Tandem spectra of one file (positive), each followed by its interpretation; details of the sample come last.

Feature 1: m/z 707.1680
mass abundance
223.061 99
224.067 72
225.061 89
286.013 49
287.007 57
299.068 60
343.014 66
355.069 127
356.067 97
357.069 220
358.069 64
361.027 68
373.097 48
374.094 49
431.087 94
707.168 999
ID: Reads as siloxane background ion. (p = 0.95). RT = 9.6 min

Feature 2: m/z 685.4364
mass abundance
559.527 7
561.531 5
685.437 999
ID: Composition C42H63NaO4P+; not identified further. This ion alone may not settle the call. RT = 11.4 min

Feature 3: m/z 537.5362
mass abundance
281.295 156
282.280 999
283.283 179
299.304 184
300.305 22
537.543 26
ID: Composition C34H69N2O2+; not identified further. This scan alone may not settle the call. RT = 11.4 min

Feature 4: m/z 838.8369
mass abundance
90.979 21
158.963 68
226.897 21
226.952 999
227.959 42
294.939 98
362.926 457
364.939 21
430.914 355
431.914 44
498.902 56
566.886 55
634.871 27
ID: Likely salt cluster ion: C12H8O20F6Na11+. (p = 0.89). RT = 12.1 min

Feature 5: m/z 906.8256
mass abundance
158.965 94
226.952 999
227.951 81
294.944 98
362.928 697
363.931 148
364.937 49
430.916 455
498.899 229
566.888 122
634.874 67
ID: Likely salt cluster ion: C13H13O26Na14+. (p = 0.90). RT = 12.2 min

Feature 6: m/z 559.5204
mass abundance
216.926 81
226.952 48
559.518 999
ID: Reads as inorganic or metal-containing ion. This scan alone may not settle the call. (p = 0.69). RT = 11.9 min

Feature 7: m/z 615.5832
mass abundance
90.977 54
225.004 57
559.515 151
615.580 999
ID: Reads as inorganic or metal-containing ion. This scan alone may not settle the call. (p = 0.78). RT = 11.6 min

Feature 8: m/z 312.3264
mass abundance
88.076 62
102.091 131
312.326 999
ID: Ion C20H42NO+, likely [M+H]+ of C20H41NO; structure open. (p = 0.82). RT = 9.2 min.
Candidates for C20H41NO [M+H]+, with the chance of each: 4-hexadecylmorpholine, CCCCCCCCCCCCCCCCN1CCOCC1, p=10%; Icosanamide, CCCCCCCCCCCCCCCCCCCC(N)=O, p=9%; none of these, p=81%
Assigned peaks: 102.091 = C5H12NO+; 312.326 = C20H42NO+ (precursor)

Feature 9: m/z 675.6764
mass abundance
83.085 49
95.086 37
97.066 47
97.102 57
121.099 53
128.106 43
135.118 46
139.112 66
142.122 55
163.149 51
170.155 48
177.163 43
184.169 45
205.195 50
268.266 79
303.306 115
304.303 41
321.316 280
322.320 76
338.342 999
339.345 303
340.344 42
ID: A weak lead: FA 22:1 amide, C22H43NO, [2M+H]+. This ion alone may not settle the call. (p = 0.89). RT = 9.2 min.
Assigned peaks: 83.085 = C6H11+; 97.102 = C7H13+; 128.106 = C7H14NO+; 142.122 = C8H16NO+; 177.163 = C13H21+; 184.169 = C11H22NO+; 205.195 = C15H25+; 338.342 = C22H44NO+

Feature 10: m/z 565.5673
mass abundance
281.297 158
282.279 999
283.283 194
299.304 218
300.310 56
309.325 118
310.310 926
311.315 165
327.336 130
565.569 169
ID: [M+H]+ of C36H72N2O2; probably N-[2-(hexadecanoylamino)ethyl]octadecanamide, CCCCCCCCCCCCCCCCCC(=O)NCCNC(=O)CCCCCCCCCCCCCCC or a near isomer. Likely class: Fatty Acyls. (p = 0.73). RT = 9.4 min.
Candidates for C36H72N2O2 [M+H]+, with the chance of each: N-[2-(hexadecanoylamino)ethyl]octadecanamide, CCCCCCCCCCCCCCCCCC(=O)NCCNC(=O)CCCCCCCCCCCCCCC, p=73%; none of these, p=27%
Assigned peaks: 282.279 = C18H36NO+; 299.304 = C18H39N2O+; 309.325 = C20H41N2+; 310.310 = C20H40NO+; 327.336 = C20H43N2O+; 565.569 = C36H73N2O2+ (precursor)

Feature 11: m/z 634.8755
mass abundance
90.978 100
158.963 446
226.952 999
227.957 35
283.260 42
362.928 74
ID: Reads as inorganic or metal-containing ion. (p = 0.80). RT = 12.1 min

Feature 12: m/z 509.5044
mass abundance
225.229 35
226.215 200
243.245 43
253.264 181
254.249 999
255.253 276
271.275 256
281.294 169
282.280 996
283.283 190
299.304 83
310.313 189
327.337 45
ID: Composition C32H65N2O2+; not identified further. This scan alone may not settle the call. RT = 10.6 min

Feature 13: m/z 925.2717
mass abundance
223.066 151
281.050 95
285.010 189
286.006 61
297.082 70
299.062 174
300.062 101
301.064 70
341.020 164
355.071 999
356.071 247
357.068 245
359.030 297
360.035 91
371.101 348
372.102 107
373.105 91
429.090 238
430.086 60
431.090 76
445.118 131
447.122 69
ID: Reads as siloxane background ion. (p = 0.95). RT = 11.0 min

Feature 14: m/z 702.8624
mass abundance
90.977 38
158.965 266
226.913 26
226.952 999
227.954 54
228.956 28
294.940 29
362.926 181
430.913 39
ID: Likely salt cluster ion: C7H14O21P2Na9+. This scan alone may not settle the call. (p = 0.74). RT = 12.1 min

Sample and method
Acquired on: maXis
Study design: Mice expressing Cre in ChAT or TH neurons were given DREADD stimulation or control injections, and fecal pellets (before and after injection) and cecal content were profiled by metabolomics. The design compares activated versus control mice, across time and gut site.
Run details: method: C18 UHPLC maXis positive; run type: blank
Study: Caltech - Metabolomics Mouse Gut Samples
